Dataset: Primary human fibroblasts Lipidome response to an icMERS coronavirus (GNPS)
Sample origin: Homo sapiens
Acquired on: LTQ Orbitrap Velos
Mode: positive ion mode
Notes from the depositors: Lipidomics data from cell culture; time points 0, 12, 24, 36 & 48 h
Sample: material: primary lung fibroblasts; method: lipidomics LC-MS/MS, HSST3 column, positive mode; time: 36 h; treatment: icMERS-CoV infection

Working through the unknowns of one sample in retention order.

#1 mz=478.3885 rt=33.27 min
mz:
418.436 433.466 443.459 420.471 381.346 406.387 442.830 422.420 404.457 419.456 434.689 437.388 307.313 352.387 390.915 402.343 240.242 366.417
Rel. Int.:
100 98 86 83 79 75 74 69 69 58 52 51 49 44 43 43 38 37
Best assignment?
Tentative composition C29H52NO4+. A better scan would help confirm this.

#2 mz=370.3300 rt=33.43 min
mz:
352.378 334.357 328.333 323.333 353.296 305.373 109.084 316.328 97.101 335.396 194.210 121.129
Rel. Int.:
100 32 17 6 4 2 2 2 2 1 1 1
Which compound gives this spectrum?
Tentative composition C22H44NO3+. A better scan would help confirm this. Much of the strong signal is not assigned to this ion.

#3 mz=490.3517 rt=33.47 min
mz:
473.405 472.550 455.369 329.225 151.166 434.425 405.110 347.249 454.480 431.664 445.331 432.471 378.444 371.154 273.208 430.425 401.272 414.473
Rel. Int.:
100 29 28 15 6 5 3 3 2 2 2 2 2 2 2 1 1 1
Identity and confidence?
Tentative composition C29H48NO5+. A better scan would help confirm this. Much of the strong signal is not assigned to this ion.

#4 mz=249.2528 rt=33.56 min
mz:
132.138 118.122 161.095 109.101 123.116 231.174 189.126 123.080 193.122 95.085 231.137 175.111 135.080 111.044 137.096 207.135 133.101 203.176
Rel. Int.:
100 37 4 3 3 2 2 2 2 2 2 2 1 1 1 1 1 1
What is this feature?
By mass alone: 132.138 C7H18NO+, 118.122 C6H16NO+. No formula scored well. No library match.

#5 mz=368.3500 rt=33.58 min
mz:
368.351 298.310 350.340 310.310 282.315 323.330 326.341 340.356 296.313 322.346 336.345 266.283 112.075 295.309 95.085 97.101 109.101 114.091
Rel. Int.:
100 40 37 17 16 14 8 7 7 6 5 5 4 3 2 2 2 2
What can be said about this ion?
Composition C23H46NO2+; not identified further. A better scan would help confirm this.
Assigned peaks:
  368.351: C23H46NO2+ (precursor)
  350.340: C23H44NO+ loss of H2O
  340.356: C22H46NO+ loss of CO
  326.341: C21H44NO+ loss of C2H2O
  323.330: C22H43O+ loss of CH3NO
  322.346: C22H44N+ loss of CH2O2
  310.310: C20H40NO+ loss of C3H6O
  298.310: C19H40NO+ loss of C4H6O
  282.315: C19H40N+ loss of C4H6O2
  266.283: C18H36N+
  114.091: C6H12NO+
  112.075: C6H10NO+
  109.101: C8H13+
  97.101: C7H13+
  95.085: C7H11+

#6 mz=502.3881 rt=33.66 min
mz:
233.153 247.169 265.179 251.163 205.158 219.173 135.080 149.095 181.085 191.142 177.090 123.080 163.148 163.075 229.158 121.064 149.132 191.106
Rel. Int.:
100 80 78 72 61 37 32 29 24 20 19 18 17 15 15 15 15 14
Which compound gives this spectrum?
Formula candidates: C31H52NO4+, score 0.65; C28H56NO4S+, score 0.09. Under C31H52NO4+: fragments: 265.179 C16H25O3+, 251.163 C15H23O3+, 247.169 C16H23O2+, 233.153 C15H21O2+, 229.158 C16H21O+, 219.173 C15H23O+, 205.158 C14H21O+, 191.142 C13H19O+, 191.106 C12H15O2+, 181.085 C10H13O3+, 177.090 C11H13O2+, 163.148 C12H19+, 163.075 C10H11O2+, 149.132 C11H17+, 149.095 C10H13O+, 135.080 C9H11O+, 123.080 C8H11O+, 121.064 C8H9O+. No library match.

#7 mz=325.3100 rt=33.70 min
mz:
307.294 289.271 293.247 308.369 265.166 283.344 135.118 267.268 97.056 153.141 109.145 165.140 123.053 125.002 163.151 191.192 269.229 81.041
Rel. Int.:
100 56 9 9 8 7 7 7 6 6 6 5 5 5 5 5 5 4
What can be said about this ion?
Composition C21H41O2+; not identified further. A better scan would help confirm this. Much of the strong signal is not assigned to this ion.

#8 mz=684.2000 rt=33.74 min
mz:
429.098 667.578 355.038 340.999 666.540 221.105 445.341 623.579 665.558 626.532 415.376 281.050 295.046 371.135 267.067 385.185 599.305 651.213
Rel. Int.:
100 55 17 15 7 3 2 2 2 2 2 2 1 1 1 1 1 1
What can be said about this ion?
Reads as siloxane background ion. A better scan would help confirm this.
